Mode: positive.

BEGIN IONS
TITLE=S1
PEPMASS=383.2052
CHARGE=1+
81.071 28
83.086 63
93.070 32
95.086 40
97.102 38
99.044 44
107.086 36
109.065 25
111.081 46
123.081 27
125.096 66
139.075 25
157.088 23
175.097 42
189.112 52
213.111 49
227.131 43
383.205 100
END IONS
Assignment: Ion formula probably C20H31O7+. Another ion of the same compound would help confirm this. RT 226 s.

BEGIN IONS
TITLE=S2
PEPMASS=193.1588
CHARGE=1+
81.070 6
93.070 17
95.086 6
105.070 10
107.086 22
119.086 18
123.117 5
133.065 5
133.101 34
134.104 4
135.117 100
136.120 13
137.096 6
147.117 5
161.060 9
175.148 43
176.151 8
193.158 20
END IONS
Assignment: Fragments: 175.148 C13H19+, 135.117 C10H15+, 119.086 C9H11+, 107.086 C8H11+. C13H21O+; most likely C13H20O as [M+H]+. No structure assigned. RT 214 s.
Possible structures for C13H20O [M+H]+ (probability): Ionone, CC(=O)C=CC1C(C)=CCCC1(C)C: 10%; 1-(3-methyl-6-prop-1-en-2-ylcyclohex-2-en-1-yl)propan-2-one, C=C(C)C1CCC(C)=CC1CC(C)=O: 5%; pseudoionone, CC(=O)C=CC=C(C)CCC=C(C)C: 4%; something else: 81%

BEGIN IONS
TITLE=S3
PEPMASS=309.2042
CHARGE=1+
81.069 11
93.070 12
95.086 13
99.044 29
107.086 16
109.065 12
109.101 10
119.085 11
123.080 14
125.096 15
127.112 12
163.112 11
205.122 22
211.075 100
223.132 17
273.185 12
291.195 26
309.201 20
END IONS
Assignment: Main product ions: 291.195 C18H27O3+, 205.122 C13H17O2+, 99.044 C5H7O2+. C18H29O4+; most likely C18H28O4 as [M+H]+. No structure assigned. RT 220 s.

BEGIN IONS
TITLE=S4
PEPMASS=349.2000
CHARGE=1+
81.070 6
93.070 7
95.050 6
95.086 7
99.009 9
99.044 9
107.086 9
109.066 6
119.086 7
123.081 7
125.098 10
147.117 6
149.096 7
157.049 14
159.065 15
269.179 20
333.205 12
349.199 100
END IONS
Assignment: Fragments with one fitting formula: 149.096 C10H13O+, 123.081 C8H11O+, 107.086 C8H11+, 99.044 C5H7O2+, 93.070 C7H9+. RT 223 s.

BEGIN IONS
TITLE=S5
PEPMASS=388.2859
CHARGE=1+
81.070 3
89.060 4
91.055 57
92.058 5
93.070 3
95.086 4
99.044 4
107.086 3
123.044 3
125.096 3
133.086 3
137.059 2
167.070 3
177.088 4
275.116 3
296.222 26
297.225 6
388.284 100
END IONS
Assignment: Formula candidates: C21H42NO3S+ (84% of fragment height). Fragments with one fitting formula: 107.086 C8H11+, 99.044 C5H7O2+, 95.086 C7H11+, 91.055 C7H7+, 89.060 C4H9O2+. Commonly read as 91.055 (benzyl or tropylium), though other structures fit. RT 222 s.

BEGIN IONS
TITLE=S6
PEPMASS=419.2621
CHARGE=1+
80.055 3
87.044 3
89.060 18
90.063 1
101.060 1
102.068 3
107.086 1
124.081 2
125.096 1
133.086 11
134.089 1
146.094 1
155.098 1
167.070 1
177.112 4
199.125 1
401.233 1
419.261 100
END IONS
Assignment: Formula candidates: C21H39O8+ (68% of fragment height). Fragments with one fitting formula: 89.060 C4H9O2+, 87.044 C4H7O2+. Commonly read as 89.060 (polyethylene glycol unit), though other structures fit. RT 184 s.

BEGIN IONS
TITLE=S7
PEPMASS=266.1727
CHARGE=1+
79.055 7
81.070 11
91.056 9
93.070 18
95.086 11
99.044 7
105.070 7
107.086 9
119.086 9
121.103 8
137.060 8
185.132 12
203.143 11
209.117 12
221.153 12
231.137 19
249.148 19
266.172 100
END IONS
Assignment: Composition C13H25NNaO3+; not identified further. Another ion of the same compound would help confirm this. RT 227 s.

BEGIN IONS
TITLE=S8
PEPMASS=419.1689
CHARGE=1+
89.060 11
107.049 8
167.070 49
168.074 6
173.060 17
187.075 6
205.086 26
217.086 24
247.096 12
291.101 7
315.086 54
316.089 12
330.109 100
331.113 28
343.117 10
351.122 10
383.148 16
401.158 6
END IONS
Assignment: Assigned ions: 315.086 C17H15O6+, 167.070 C9H11O3+. Likely syringaresinol, COc1cc(C2OCC3C(c4cc(OC)c(O)c(OC)c4)OCC23)cc(OC)c1O or a close isomer (C22H26O8, [M+H]+). RT 199 s.
Possible structures for C22H26O8 [M+H]+ (probability): syringaresinol, COc1cc(C2OCC3C(c4cc(OC)c(O)c(OC)c4)OCC23)cc(OC)c1O: 33%; something else: 67%

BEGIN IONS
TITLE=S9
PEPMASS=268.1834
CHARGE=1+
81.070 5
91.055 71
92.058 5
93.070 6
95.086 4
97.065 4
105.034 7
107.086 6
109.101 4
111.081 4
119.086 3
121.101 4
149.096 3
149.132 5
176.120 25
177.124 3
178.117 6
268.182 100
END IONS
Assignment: Fragments with one fitting formula: 149.132 C11H17+, 107.086 C8H11+, 93.070 C7H9+, 91.055 C7H7+, 81.070 C6H9+. Commonly read as 91.055 (benzyl or tropylium), though other structures fit. RT 220 s.

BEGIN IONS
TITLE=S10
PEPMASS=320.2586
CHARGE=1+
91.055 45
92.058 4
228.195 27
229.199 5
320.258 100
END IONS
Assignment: Peaks explained: 228.195 C13H26NO2+, 91.055 C7H7+. C20H34NO2+; most likely C20H34NO2 as [M]+. No structure assigned. RT 218 s.
Possible structures for C20H34NO2 [M]+ (probability): C[N+](C)(CCCCCCCCCCC(=O)O)Cc1ccccc1 (in silico): 16%; COC(=O)CCCCCCCCC[N+](C)(C)Cc1ccccc1 (in silico): 3%; something else: 81%

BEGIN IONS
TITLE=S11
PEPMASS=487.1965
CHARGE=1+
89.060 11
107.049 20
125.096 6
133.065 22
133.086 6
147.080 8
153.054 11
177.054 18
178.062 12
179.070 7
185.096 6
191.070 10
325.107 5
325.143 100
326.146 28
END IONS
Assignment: Ion formula probably C26H31O9+. A better scan would help confirm this. RT 223 s.

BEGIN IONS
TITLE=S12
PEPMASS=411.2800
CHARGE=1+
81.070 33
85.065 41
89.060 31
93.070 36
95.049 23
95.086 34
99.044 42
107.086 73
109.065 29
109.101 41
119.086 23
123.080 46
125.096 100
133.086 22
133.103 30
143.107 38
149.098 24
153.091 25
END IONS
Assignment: Fragments with one fitting formula: 125.096 C8H13O+, 123.080 C8H11O+, 109.101 C8H13+, 107.086 C8H11+, 99.044 C5H7O2+. RT 222 s.

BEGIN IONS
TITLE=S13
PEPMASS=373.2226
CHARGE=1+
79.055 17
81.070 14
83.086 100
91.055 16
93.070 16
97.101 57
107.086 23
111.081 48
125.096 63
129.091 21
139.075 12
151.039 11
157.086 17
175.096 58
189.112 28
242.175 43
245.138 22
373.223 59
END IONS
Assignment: Ion formula probably C19H33O7+. A better scan would help confirm this. RT 213 s.

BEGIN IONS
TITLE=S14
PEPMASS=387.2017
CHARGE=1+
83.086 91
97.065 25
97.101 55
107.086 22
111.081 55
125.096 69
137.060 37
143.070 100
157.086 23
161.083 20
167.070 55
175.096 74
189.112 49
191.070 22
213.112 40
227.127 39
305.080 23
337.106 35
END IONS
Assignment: Formula candidates: C19H31O8+ (85% of fragment height); C20H27N4O4+ (88% of fragment height). Fragments with one fitting formula: 143.070 C7H11O3+, 125.096 C8H13O+, 111.081 C7H11O+, 97.101 C7H13+, 83.086 C6H11+. RT 213 s.

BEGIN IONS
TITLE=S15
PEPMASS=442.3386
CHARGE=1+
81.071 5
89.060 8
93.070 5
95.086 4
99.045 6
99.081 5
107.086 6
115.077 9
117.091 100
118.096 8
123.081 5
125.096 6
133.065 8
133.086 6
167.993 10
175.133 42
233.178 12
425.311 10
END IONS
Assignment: Likely PPG (7), CC(O)COC(C)COC(C)COC(C)COC(C)COC(C)COC(C)CO or a close isomer (C21H44O8, [M+NH4]+). Likely class: Organooxygen compounds. RT 215 s.
Possible structures for C21H44O8 [M+NH4]+ (probability): PPG (7), CC(O)COC(C)COC(C)COC(C)COC(C)COC(C)COC(C)CO: 44%; OCCCOCCCOCCCOCCCOCCCOCCCOCCCO: 10%; CC(O)COCC(C)OCC(C)OCC(C)OCC(C)OCC(C)OCC(C)O: 7%; something else: 39%

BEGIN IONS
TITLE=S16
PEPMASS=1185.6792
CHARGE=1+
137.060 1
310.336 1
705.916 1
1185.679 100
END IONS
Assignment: Ion formula probably C52H106NaO27+. Another ion of the same compound would help confirm this. RT 185 s.

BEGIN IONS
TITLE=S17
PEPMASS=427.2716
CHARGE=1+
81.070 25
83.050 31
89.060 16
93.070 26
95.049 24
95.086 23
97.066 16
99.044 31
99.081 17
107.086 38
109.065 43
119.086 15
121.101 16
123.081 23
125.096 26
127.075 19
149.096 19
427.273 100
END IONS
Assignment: Fragments with one fitting formula: 109.065 C7H9O+, 107.086 C8H11+, 99.044 C5H7O2+, 93.070 C7H9+, 83.050 C5H7O+. RT 219 s.

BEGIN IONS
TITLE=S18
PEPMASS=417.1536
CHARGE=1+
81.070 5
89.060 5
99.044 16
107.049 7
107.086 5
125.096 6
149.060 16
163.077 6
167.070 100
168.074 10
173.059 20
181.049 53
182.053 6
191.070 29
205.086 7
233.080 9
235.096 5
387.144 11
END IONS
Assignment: [M+H-H2O]+ of C22H26O9; best candidate, uncertain: Ciwujiatone, COc1cc(C(=O)C2COC(c3cc(OC)c(O)c(OC)c3)C2CO)cc(OC)c1O. Likely class: Furanoid lignans. RT 220 s.
Possible structures for C22H26O9 [M+H-H2O]+ (probability): Ciwujiatone, COc1cc(C(=O)C2COC(c3cc(OC)c(O)c(OC)c3)C2CO)cc(OC)c1O: 55%; COc1cc(C2OCC3C2COC3(O)c2cc(OC)c(O)c(OC)c2)cc(OC)c1O (in silico): 3%; something else: 42%

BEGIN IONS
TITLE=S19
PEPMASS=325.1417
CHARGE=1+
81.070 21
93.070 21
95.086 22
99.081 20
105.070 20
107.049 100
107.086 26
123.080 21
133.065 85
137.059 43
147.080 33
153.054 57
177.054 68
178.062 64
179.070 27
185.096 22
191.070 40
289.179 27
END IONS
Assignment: Formula candidates: C20H21O4+ (92% of fragment height). Fragments with one fitting formula: 123.080 C8H11O+, 107.086 C8H11+, 107.049 C7H7O+, 95.086 C7H11+, 81.070 C6H9+. RT 223 s.

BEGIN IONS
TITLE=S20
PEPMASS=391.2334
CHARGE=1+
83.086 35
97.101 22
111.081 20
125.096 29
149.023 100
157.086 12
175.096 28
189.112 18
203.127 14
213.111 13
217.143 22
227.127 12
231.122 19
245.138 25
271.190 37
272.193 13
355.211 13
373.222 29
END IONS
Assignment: Peaks explained: 271.190 C15H27O4+, 149.023 C8H5O3+, 125.096 C8H13O+, 83.086 C6H11+. Ion formula probably C19H35O8+. RT 214 s.

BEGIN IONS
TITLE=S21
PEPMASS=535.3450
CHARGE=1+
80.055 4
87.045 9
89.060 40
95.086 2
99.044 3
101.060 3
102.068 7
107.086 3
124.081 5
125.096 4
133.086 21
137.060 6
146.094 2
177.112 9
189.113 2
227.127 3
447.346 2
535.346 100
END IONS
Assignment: Fragments with one fitting formula: 125.096 C8H13O+, 107.086 C8H11+, 101.060 C5H9O2+, 89.060 C4H9O2+, 87.045 C4H7O2+. Commonly read as 89.060 (polyethylene glycol unit), though other structures fit. RT 221 s.

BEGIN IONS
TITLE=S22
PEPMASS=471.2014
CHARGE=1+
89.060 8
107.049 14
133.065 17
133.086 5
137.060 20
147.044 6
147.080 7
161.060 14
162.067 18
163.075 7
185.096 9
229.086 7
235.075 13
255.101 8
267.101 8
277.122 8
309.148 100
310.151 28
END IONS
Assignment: Peaks explained: 309.148 C20H21O3+, 137.060 C8H9O2+, 133.065 C9H9O+. Ion formula probably C26H31O8+. RT 217 s.

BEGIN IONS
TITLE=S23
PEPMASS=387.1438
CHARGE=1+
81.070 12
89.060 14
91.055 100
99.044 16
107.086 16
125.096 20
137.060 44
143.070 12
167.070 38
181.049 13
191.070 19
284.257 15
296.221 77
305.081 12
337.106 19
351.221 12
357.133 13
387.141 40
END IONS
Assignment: Composition C21H23O7+; not identified further. A better scan would help confirm this. RT 219 s.

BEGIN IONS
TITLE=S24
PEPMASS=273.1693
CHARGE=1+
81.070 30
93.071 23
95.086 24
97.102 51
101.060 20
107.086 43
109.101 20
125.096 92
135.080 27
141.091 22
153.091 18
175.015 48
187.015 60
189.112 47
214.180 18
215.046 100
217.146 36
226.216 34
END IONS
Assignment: Ion formula probably C14H25O5+. A better scan would help confirm this. RT 223 s.

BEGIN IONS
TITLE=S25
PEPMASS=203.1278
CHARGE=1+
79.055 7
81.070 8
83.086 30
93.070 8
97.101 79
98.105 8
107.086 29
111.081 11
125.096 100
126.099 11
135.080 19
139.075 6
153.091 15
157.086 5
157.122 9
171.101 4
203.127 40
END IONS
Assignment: Fragment formulas: 125.096 C8H13O+, 97.101 C7H13+. [M+H]+ of C10H18O4; best candidate, uncertain: COC(=O)CCCCCCCC(=O)O. RT 217 s.
Possible structures for C10H18O4 [M+H]+ (probability): COC(=O)CCCCCCCC(=O)O: 64%; Sebacic acid, O=C(O)CCCCCCCCC(=O)O: 9%; something else: 27%

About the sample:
Listed for the study as a whole: Homo sapiens, environmental samples
Instrument: Orbitrap (Q-Exactive)
Study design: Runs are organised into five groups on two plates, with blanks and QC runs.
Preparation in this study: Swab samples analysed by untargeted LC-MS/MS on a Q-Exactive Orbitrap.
Material: swab
